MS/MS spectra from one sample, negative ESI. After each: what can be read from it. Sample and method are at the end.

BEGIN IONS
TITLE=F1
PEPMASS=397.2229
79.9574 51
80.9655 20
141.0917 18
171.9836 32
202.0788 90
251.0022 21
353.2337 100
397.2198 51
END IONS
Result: Tentative composition C21H33O7-. Confidence 0.50.
Peak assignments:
  m/z 141.0917 C8H13O2-
  m/z 353.2337 C20H33O5- loss of CO2
  m/z 397.2198 C21H33O7- precursor

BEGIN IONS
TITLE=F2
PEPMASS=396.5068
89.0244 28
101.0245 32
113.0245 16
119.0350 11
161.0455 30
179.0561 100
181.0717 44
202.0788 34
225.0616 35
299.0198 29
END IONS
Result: By mass alone: 161.0455 C6H9O5-, 119.0350 C4H7O4-, 113.0245 C5H5O3-, 101.0245 C4H5O3-, 89.0244 C3H5O3-. Possible markers: 161.0455 (hexose fragment), 113.0245 (hexuronic acid or hexose fragment), 89.0244 (lactate).

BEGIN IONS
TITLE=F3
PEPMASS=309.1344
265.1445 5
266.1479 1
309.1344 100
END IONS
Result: The ion is C16H21O6-. This scan alone may not settle the call. Confidence 0.98.
Peak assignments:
  m/z 265.1445 C15H21O4- loss of CO2
  m/z 309.1344 C16H21O6- precursor

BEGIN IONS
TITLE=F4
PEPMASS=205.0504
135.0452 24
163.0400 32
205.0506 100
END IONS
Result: Tentative composition C11H9O4-. This scan alone may not settle the call. Confidence 0.85.
Peak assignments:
  m/z 135.0452 C8H7O2- loss of C3H2O2
  m/z 163.0400 C9H7O3- loss of C2H2O
  m/z 205.0506 C11H9O4- precursor

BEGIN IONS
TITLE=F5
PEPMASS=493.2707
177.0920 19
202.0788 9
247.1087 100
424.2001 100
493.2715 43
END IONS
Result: Tentative composition C29H37N2O5-. Confidence 0.57.
Peak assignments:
  m/z 177.0920 C11H13O2-
  m/z 247.1087 C13H15N2O3-
  m/z 424.2001 C24H28N2O5-•
  m/z 493.2715 C29H37N2O5- precursor

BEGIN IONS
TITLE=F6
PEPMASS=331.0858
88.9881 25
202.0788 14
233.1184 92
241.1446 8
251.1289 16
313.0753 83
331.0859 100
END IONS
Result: Tentative composition C14H19O7S-. Confidence 0.78.
Candidates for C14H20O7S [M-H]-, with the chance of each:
  0.10 O=C(O)CCCCCCc1cccc(OS(=O)(=O)O)c1CO (in silico)
  0.90 other
Peak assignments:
  m/z 88.9881 C2HO4-
  m/z 233.1184 C14H17O3- loss of H2O4S
  m/z 251.1289 C14H19O4- loss of SO3
  m/z 313.0753 C14H17O6S- loss of H2O
  m/z 331.0859 C14H19O7S- precursor

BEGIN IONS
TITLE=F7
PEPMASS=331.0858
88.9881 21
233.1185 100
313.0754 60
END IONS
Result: Tentative composition C14H19O7S-. Confidence 0.78.
Candidates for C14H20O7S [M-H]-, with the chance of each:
  0.10 O=C(O)CCCCCCc1cccc(OS(=O)(=O)O)c1CO (in silico)
  0.90 other
Peak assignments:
  m/z 88.9881 C2HO4-
  m/z 233.1185 C14H17O3- loss of H2O4S
  m/z 313.0754 C14H17O6S- loss of H2O

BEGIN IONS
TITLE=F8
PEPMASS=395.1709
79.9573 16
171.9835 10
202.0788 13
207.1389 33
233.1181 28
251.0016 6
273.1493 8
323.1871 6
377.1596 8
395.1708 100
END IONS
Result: Ion C20H27O8-, likely [M-H]- of C20H28O8; structure open. Confidence 0.87.
Peak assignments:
  m/z 207.1389 C13H19O2-
  m/z 233.1181 C14H17O3-
  m/z 273.1493 C17H21O3-
  m/z 323.1871 C18H27O5- loss of C2O3
  m/z 377.1596 C20H25O7- loss of H2O
  m/z 395.1708 C20H27O8- precursor

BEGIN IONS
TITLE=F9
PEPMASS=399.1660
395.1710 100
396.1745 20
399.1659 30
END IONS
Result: Tentative composition C19H27O9-. This scan alone may not settle the call. Much of the strong signal is not assigned to this ion.

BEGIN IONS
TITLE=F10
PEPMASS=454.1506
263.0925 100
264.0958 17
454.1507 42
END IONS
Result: Ion C24H24NO8-, likely [M-H]- of C24H25NO8; structure open. This scan alone may not settle the call. Confidence 0.88.
Peak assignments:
  m/z 263.0925 C14H15O5-
  m/z 454.1507 C24H24NO8- precursor

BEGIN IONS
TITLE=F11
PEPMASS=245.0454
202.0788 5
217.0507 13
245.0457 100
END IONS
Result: Ion C13H9O5-, likely [M-H]- of C13H10O5; structure open. Confidence 1.00.
Candidates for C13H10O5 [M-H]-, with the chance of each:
  0.06 7-acetyl-4,8-dihydroxy-6-methylnaphthalene-1,2-dione, CC(=O)c1c(C)cc2c(c1O)C(=O)C(=O)C=C2O
  0.04 Citromycin, Cc1cc(=O)c2c(o1)-c1cc(O)c(O)cc1OC2
  0.90 other
Peak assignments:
  m/z 217.0507 C12H9O4- loss of CO
  m/z 245.0457 C13H9O5- precursor

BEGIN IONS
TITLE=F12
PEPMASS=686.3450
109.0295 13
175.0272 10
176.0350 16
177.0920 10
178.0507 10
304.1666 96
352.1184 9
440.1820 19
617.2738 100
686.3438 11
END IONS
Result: Candidate ion formulas, none certain: C39H48N3O8- (score 0.29, explains 93%). By mass alone: 109.0295 C6H5O2-.

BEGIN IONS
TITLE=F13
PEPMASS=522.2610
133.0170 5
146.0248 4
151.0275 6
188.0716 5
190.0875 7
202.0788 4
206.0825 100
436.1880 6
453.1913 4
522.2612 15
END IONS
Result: Tentative composition C29H36N3O6-. Confidence 0.78.
Peak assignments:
  m/z 188.0716 C11H10NO2-
  m/z 190.0875 C11H12NO2-
  m/z 206.0825 C11H12NO3-
  m/z 436.1880 C24H26N3O5- loss of C5H10O
  m/z 522.2612 C29H36N3O6- precursor

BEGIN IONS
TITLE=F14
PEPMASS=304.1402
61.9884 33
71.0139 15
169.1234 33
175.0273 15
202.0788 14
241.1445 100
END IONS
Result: Candidate ion formulas, none certain: C13H22NO7- (score 0.85, explains 77%). Assuming C13H22NO7-: assigned ions: 169.1234 C10H17O2-, 71.0139 C3H3O2-.

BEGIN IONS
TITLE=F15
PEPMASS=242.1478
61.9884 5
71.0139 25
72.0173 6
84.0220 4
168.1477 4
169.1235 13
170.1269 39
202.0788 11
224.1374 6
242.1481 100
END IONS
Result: The ion is C13H21O4-. What was isolated is the M+1 isotope of that ion.
